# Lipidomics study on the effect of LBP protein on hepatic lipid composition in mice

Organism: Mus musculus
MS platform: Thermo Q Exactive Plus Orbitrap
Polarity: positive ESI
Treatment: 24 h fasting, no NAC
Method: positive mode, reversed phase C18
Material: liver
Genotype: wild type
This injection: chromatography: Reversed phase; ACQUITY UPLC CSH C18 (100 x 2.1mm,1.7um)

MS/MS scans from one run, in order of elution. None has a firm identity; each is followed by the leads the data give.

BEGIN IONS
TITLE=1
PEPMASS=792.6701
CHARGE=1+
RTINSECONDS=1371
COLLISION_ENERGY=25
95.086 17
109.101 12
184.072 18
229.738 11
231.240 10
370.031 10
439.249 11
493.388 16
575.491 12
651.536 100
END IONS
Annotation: Ion formula probably C48H90NO7+. This spectrum alone may not be enough to confirm it. Some main peaks are unassigned, so the spectrum may be mixed.

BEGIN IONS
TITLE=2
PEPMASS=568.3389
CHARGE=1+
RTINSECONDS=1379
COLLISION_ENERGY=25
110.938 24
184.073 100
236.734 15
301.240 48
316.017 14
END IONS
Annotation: A weak lead: LPC 22:6, C30H50NO7P, [M+H]+. Estimated probability 0.52.
Peaks: 184.073 C5H15NO4P+ | 301.240 C20H31NO+•

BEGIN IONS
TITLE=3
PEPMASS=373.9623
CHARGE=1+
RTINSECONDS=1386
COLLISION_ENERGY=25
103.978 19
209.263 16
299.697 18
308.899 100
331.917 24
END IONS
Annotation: Reads as inorganic or metal-containing ion. Estimated probability 0.65.

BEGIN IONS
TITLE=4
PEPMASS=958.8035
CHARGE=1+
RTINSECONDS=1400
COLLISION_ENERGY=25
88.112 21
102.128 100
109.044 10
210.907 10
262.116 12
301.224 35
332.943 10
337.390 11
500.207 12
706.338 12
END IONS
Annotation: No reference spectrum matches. No confident formula. Fragments with one fitting formula: 102.128 C6H16N+, 88.112 C5H14N+.

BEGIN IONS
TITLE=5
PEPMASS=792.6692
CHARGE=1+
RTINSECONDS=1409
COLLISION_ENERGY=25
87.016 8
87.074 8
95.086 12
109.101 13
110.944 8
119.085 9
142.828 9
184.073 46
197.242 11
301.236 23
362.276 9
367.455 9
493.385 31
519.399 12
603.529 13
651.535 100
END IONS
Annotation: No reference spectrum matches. No confident formula. Fragments with one fitting formula: 109.101 C8H13+, 95.086 C7H11+.

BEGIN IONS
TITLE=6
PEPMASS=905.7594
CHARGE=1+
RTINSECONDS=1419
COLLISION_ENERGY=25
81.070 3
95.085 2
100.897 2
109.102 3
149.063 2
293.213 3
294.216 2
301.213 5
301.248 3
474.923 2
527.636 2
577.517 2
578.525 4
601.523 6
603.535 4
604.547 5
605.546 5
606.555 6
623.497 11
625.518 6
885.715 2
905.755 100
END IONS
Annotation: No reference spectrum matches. No confident formula. Fragments with one fitting formula: 109.102 C8H13+, 95.085 C7H11+, 81.070 C6H9+. The spectrum may be mixed.

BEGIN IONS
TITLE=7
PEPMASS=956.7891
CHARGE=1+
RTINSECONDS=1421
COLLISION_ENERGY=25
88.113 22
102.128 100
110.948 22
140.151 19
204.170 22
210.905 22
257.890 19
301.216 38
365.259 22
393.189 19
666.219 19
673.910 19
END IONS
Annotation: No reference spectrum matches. No confident formula. Fragments with one fitting formula: 102.128 C6H16N+, 88.113 C5H14N+.
